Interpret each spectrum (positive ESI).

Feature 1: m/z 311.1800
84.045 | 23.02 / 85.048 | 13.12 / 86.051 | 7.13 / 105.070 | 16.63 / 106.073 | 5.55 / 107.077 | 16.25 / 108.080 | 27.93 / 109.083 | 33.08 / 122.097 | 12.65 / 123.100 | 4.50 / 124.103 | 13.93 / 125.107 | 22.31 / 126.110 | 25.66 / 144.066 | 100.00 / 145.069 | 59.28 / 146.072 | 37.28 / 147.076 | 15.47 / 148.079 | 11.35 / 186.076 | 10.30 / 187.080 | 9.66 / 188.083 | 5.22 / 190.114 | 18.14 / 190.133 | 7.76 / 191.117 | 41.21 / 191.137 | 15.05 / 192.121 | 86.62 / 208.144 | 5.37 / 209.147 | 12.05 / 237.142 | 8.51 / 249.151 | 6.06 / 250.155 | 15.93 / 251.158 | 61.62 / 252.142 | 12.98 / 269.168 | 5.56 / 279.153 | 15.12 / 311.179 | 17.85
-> Losses from the precursor: C2H4O2 to 251.158. Low-mass fragments fit 122.097 C8H12N+, 105.070 C8H9+, 84.045 C4H6NO+. Retention time: 5.6 min.

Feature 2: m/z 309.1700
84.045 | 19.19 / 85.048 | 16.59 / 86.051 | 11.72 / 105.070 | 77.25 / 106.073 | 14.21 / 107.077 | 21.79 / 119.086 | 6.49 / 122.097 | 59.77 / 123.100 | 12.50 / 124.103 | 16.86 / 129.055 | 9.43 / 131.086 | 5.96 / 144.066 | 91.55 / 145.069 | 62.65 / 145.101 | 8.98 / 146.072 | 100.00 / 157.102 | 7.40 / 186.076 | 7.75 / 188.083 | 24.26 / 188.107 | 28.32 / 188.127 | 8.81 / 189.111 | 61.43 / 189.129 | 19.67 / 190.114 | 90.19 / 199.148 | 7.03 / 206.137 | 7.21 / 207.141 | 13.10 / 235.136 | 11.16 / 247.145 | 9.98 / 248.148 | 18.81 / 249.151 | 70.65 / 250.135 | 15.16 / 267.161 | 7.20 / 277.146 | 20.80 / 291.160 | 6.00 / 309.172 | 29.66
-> Composition C17H25O5+; not identified further. A better scan would help confirm this. Some main peaks are unassigned, so the spectrum may be mixed. Retention time: 5.6 min.

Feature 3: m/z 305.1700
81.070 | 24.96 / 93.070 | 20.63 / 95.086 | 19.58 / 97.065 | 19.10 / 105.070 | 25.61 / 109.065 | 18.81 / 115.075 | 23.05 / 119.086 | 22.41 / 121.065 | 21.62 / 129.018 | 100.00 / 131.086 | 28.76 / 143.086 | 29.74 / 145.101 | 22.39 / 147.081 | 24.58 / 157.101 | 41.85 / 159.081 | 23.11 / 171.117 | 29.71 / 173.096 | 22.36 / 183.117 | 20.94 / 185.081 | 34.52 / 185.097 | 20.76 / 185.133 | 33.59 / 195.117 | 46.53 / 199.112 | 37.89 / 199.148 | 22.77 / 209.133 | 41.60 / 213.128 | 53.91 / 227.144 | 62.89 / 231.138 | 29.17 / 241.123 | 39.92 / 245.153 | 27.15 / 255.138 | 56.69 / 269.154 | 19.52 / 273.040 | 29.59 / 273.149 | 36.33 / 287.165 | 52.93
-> Low-mass fragments fit 171.117 C13H15+, 157.101 C12H13+, 143.086 C11H11+, 129.018 C5H5O4+, 121.065 C8H9O+, 119.086 C9H11+, 115.075 C6H11O2+, 109.065 C7H9O+, 105.070 C8H9+, 97.065 C6H9O+, 95.086 C7H11+, 93.070 C7H9+, 81.070 C6H9+. Retention time: 5.6 min.

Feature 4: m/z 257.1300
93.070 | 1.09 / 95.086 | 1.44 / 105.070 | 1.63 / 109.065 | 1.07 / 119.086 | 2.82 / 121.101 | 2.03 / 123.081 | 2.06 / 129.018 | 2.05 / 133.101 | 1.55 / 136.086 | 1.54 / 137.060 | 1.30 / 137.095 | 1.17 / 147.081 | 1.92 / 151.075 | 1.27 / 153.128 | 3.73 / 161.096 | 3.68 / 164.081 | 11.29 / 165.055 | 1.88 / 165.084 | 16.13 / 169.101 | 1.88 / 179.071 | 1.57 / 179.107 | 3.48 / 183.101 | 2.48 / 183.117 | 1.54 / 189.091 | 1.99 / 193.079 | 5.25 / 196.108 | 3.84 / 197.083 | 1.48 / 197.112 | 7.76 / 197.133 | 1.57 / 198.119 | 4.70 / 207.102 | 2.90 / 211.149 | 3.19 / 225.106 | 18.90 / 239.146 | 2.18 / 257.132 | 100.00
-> Low-mass fragments fit 153.128 C10H17O+, 137.060 C8H9O2+, 133.101 C10H13+, 123.081 C8H11O+, 121.101 C9H13+, 119.086 C9H11+, 109.065 C7H9O+, 105.070 C8H9+, 95.086 C7H11+, 93.070 C7H9+. Retention time: 5.6 min.

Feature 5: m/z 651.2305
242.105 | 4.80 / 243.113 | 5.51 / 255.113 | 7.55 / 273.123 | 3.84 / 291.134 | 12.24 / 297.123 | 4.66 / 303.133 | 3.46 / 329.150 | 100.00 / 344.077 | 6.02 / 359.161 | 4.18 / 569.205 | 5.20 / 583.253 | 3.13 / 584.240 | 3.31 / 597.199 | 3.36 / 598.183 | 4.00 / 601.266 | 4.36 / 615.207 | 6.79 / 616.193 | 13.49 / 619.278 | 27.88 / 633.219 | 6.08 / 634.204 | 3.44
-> Losses from the precursor: H2O + NH3 to 616.193. Candidate ion formulas, none certain: C32H35N4O11+ 0.61. The first would be C32H34N4O11 as [M+H]+. Under C32H35N4O11+: main product ions: 633.219 C32H33N4O10+, 616.193 C32H30N3O10+, 569.205 C31H29N4O7+, 359.161 C19H23N2O5+, 344.077 C17H14NO7+, 329.150 C18H21N2O4+, 297.123 C17H17N2O3+, 291.134 C15H19N2O4+, 255.113 C15H15N2O2+, 243.113 C14H15N2O2+. Retention time: 5.7 min.

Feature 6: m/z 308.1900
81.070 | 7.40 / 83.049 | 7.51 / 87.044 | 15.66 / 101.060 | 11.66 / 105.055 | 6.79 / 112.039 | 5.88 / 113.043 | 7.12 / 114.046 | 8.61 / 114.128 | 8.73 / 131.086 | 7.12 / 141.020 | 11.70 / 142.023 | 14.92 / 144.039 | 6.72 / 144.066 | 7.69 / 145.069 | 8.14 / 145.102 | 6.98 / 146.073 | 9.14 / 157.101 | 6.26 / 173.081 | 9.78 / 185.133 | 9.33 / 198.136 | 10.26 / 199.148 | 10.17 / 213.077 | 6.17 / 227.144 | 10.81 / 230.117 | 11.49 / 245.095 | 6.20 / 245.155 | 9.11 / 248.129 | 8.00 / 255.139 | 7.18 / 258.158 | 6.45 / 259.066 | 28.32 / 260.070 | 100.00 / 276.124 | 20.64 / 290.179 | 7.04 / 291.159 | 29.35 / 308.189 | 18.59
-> Low-mass fragments fit 157.101 C12H13+, 114.128 C7H16N+, 105.055 C4H9O3+, 101.060 C5H9O2+, 87.044 C4H7O2+, 83.049 C5H7O+, 81.070 C6H9+. Retention time: 5.7 min.

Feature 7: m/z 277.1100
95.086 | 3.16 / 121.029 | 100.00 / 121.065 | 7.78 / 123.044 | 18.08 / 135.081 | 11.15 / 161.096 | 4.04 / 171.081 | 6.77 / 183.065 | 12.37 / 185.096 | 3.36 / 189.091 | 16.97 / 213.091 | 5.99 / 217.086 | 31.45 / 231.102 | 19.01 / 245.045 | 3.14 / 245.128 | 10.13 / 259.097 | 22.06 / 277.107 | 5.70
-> Likely calcium adduct ion: CaC12H19N3O2+. Retention time: 5.8 min.

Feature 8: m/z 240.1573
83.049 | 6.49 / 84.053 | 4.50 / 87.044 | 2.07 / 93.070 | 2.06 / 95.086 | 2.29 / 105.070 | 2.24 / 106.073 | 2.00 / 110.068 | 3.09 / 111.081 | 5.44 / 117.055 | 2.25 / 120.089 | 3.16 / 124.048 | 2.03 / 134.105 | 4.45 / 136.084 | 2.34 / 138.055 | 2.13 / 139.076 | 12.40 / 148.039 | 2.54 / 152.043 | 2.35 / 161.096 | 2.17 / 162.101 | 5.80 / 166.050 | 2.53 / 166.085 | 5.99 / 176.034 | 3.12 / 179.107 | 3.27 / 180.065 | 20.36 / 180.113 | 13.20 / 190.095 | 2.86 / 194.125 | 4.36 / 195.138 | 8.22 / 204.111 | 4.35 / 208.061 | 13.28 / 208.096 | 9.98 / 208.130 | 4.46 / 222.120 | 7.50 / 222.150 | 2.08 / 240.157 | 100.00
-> Losses from the precursor: CH4O to 208.130. Low-mass fragments fit 117.055 C5H9O3+, 87.044 C4H7O2+. Retention time: 5.8 min.

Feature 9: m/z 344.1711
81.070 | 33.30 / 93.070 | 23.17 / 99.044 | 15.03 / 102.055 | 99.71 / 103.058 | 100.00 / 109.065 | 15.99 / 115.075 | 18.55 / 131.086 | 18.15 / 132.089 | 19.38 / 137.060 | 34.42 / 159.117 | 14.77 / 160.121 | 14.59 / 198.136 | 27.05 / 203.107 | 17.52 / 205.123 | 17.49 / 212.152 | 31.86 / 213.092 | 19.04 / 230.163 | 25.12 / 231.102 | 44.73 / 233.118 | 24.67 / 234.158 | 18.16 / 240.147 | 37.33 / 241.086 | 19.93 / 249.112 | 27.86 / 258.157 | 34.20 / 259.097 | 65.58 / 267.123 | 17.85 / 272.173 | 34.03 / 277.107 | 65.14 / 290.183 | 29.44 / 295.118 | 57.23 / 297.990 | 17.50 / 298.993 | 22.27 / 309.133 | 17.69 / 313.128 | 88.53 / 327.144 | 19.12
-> Composition C16H26NO7+; not identified further. Retention time: 5.8 min.
Fragment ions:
- 81.070 = C6H9+
- 93.070 = C7H9+
- 99.044 = C5H7O2+
- 109.065 = C7H9O+
- 115.075 = C6H11O2+
- 137.060 = C8H9O2+
- 159.117 = C12H15+
- 203.107 = C13H15O2+
- 205.123 = C13H17O2+
- 213.092 = C14H13O2+
- 231.102 = C14H15O3+
- 233.118 = C14H17O3+
- 241.086 = C15H13O3+
- 249.112 = C14H17O4+ loss of C2H9NO3
- 259.097 = C15H15O4+ loss of CH11NO3
- 267.123 = C14H19O5+ loss of C2H7NO2
- 277.107 = C15H17O5+ loss of CH9NO2
- 295.118 = C15H19O6+ loss of CH7NO
- 309.133 = C16H21O6+ loss of H2O + NH3
- 313.128 = C15H21O7+ loss of CH5N
- 327.144 = C16H23O7+ loss of NH3

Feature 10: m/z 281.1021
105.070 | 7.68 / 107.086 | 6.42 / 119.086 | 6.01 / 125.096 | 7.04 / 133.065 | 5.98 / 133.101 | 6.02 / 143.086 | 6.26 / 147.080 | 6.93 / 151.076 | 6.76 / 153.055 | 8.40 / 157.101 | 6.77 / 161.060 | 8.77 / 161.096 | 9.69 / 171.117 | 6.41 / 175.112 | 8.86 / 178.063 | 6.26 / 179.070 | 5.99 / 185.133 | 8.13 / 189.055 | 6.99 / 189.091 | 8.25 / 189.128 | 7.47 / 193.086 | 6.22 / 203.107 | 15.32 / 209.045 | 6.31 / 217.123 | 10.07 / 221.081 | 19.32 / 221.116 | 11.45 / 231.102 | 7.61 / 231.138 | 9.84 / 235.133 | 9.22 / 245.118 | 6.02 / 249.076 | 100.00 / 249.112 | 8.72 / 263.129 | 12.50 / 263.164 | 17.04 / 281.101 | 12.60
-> Likely formula C14H16O6 ([M+H]+, ion C14H17O6+). Retention time: 5.8 min.
Fragment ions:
- 105.070 = C8H9+
- 107.086 = C8H11+
- 119.086 = C9H11+
- 125.096 = C8H13O+
- 133.065 = C9H9O+
- 133.101 = C10H13+
- 143.086 = C11H11+
- 147.080 = C10H11O+
- 151.076 = C9H11O2+
- 153.055 = C8H9O3+
- 157.101 = C12H13+
- 161.060 = C10H9O2+
- 161.096 = C11H13O+
- 175.112 = C12H15O+
- 179.070 = C10H11O3+
- 189.055 = C11H9O3+ loss of C3H8O3
- 189.091 = C12H13O2+ loss of C2H4O4
- 193.086 = C11H13O3+ loss of C3H4O3
- 203.107 = C13H15O2+ loss of CH2O4
- 209.045 = C10H9O5+ loss of C4H8O
- 221.081 = C12H13O4+ loss of C2H4O2
- 249.076 = C13H13O5+ loss of CH4O
- 281.101 = precursor

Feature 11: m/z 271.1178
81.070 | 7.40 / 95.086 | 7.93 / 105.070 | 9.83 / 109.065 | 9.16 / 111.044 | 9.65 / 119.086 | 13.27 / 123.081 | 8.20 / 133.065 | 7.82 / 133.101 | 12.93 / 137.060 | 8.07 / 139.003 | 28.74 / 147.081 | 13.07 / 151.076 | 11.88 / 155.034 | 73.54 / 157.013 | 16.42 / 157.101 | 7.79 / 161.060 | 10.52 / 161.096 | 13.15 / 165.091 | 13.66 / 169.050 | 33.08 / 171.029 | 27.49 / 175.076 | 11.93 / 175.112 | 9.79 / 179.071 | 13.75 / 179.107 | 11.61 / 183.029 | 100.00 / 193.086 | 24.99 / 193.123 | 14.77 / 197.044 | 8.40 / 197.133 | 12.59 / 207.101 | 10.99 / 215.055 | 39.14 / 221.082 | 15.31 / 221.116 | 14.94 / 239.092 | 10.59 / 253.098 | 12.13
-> Losses from the precursor: CH4O to 239.092, C4H8 to 215.055, CH2O2 + H2O to 207.101. Candidate ion formulas, none certain: C13H19O6+ 0.77. The first would be C13H18O6 as [M+H]+. Under C13H19O6+: peaks explained: 239.092 C12H15O5+, 221.082 C12H13O4+, 215.055 C9H11O6+, 207.101 C12H15O3+, 197.044 C9H9O5+, 193.123 C12H17O2+, 193.086 C11H13O3+, 183.029 C8H7O5+, 179.107 C11H15O2+, 179.071 C10H11O3+, 175.112 C12H15O+, 175.076 C11H11O2+, 171.029 C7H7O5+, 169.050 C8H9O4+, 165.091 C10H13O2+, 161.096 C11H13O+, 161.060 C10H9O2+, 157.101 C12H13+, 157.013 C6H5O5+, 155.034 C7H7O4+, 151.076 C9H11O2+, 147.081 C10H11O+, 137.060 C8H9O2+, 133.101 C10H13+, 133.065 C9H9O+, 123.081 C8H11O+, 119.086 C9H11+, 111.044 C6H7O2+, 109.065 C7H9O+, 105.070 C8H9+, 95.086 C7H11+, 81.070 C6H9+. Retention time: 5.9 min.

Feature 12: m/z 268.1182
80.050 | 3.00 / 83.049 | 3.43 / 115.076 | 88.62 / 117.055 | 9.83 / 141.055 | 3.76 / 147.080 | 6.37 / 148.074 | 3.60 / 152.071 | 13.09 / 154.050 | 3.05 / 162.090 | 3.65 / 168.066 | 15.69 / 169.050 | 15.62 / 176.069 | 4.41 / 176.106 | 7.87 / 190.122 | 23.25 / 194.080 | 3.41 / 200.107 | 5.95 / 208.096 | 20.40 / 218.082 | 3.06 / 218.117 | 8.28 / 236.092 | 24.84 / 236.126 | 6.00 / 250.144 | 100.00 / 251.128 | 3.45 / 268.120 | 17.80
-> Ion formula probably C13H18NO5+. Another ion of the same compound would help confirm this. Retention time: 6.0 min.
Fragment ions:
- 115.076 = C6H11O2+
- 117.055 = C5H9O3+
- 147.080 = C10H11O+
- 152.071 = C8H10NO2+
- 168.066 = C8H10NO3+
- 169.050 = C8H9O4+ loss of C5H9NO
- 190.122 = C12H16NO+ loss of CH2O4
- 208.096 = C11H14NO3+ loss of C2H4O2
- 236.092 = C12H14NO4+ loss of CH4O
- 268.120 = precursor

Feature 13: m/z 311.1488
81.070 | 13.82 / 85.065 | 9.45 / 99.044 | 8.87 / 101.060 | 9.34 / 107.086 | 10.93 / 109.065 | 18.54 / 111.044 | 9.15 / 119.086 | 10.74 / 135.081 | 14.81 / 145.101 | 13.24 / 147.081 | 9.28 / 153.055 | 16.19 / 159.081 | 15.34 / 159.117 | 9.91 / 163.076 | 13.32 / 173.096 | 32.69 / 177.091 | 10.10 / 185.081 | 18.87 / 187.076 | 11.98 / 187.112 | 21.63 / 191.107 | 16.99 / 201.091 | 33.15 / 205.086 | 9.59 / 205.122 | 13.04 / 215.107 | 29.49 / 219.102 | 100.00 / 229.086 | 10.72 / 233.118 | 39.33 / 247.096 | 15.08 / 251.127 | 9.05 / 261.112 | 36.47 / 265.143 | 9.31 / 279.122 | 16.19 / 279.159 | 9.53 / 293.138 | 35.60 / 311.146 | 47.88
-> Likely formula C16H22O6 ([M+H]+, ion C16H23O6+). Retention time: 6.1 min.
Fragment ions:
- 81.070 = C6H9+
- 85.065 = C5H9O+
- 99.044 = C5H7O2+
- 101.060 = C5H9O2+
- 107.086 = C8H11+
- 109.065 = C7H9O+
- 111.044 = C6H7O2+
- 119.086 = C9H11+
- 135.081 = C9H11O+
- 147.081 = C10H11O+
- 153.055 = C8H9O3+
- 159.081 = C11H11O+
- 159.117 = C12H15+
- 163.076 = C10H11O2+
- 173.096 = C12H13O+
- 177.091 = C11H13O2+
- 185.081 = C9H13O4+
- 187.112 = C13H15O+
- 191.107 = C12H15O2+
- 201.091 = C13H13O2+
- 205.086 = C12H13O3+
- 205.122 = C13H17O2+
- 215.107 = C14H15O2+ loss of C2H8O4
- 219.102 = C13H15O3+ loss of C3H8O3
- 229.086 = C14H13O3+ loss of C2H10O3
- 233.118 = C14H17O3+ loss of C2H6O3
- 247.096 = C14H15O4+ loss of C2H8O2
- 261.112 = C15H17O4+ loss of CH6O2
- 265.143 = C15H21O4+ loss of CH2O2
- 293.138 = C16H21O5+ loss of H2O
- 311.146 = precursor

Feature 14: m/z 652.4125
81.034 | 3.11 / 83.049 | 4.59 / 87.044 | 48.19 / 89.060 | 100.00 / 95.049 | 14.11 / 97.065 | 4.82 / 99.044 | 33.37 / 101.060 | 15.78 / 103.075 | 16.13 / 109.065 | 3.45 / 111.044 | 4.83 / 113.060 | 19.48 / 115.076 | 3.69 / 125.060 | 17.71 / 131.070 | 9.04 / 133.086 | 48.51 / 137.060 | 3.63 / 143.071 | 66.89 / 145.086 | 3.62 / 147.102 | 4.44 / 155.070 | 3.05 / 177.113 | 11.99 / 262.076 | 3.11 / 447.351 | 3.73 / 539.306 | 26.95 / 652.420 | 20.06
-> Tentatively HO-PEG14-OH, OCCOCCOCCOCCOCCOCCOCCOCCOCCOCCOCCOCCOCCOCCO or a related isomer (C28H58O15, [M+NH4]+). Retention time: 6.1 min.
Fragment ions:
- 83.049 = C5H7O+
- 87.044 = C4H7O2+
- 89.060 = C4H9O2+
- 95.049 = C6H7O+
- 97.065 = C6H9O+
- 99.044 = C5H7O2+
- 101.060 = C5H9O2+
- 103.075 = C5H11O2+
- 111.044 = C6H7O2+
- 113.060 = C6H9O2+
- 125.060 = C7H9O2+
- 131.070 = C6H11O3+
- 133.086 = C6H13O3+
- 143.071 = C7H11O3+
- 147.102 = C7H15O3+
- 177.113 = C8H17O4+
- 539.306 = C25H47O12+
- 652.420 = precursor

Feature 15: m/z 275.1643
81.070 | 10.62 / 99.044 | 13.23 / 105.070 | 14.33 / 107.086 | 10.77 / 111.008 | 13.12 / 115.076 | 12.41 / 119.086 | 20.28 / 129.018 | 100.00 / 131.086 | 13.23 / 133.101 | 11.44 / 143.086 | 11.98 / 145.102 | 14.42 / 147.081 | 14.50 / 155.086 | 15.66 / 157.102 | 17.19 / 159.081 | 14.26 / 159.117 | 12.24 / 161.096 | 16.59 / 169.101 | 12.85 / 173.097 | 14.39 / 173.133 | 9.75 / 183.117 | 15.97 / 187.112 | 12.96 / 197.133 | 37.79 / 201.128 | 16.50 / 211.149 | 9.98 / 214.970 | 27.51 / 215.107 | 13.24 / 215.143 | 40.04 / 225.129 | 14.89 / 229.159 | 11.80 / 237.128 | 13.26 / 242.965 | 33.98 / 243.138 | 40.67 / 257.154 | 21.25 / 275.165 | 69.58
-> Composition C17H23O3+; not identified further. Retention time: 6.2 min.
Fragment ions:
- 81.070 = C6H9+
- 99.044 = C5H7O2+
- 105.070 = C8H9+
- 107.086 = C8H11+
- 111.008 = C5H3O3+
- 115.076 = C6H11O2+
- 119.086 = C9H11+
- 133.101 = C10H13+
- 143.086 = C11H11+
- 147.081 = C10H11O+
- 155.086 = C12H11+
- 157.102 = C12H13+
- 159.081 = C11H11O+
- 159.117 = C12H15+
- 161.096 = C11H13O+
- 169.101 = C13H13+
- 173.097 = C12H13O+
- 173.133 = C13H17+
- 183.117 = C14H15+ loss of C3H8O3
- 187.112 = C13H15O+ loss of C4H8O2
- 197.133 = C15H17+ loss of C2H6O3
- 201.128 = C14H17O+ loss of C3H6O2
- 211.149 = C16H19+ loss of CH2O2 + H2O
- 215.107 = C14H15O2+ loss of C3H8O
- 215.143 = C15H19O+ loss of C2H4O2
- 229.159 = C16H21O+ loss of CH2O2
- 243.138 = C16H19O2+ loss of CH4O
- 257.154 = C17H21O2+ loss of H2O
- 275.165 = precursor

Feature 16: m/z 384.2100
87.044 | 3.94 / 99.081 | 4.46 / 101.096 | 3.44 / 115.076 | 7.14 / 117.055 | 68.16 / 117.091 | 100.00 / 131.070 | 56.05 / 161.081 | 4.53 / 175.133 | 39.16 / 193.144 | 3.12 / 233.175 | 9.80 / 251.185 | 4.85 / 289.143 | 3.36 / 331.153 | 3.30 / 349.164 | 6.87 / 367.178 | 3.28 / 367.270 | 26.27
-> Low-mass fragments fit 131.070 C6H11O3+, 117.091 C6H13O2+, 117.055 C5H9O3+, 115.076 C6H11O2+. Retention time: 6.2 min.

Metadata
Source given for the study: environmental samples
Mass spectrometer: Q Exactive
Sample: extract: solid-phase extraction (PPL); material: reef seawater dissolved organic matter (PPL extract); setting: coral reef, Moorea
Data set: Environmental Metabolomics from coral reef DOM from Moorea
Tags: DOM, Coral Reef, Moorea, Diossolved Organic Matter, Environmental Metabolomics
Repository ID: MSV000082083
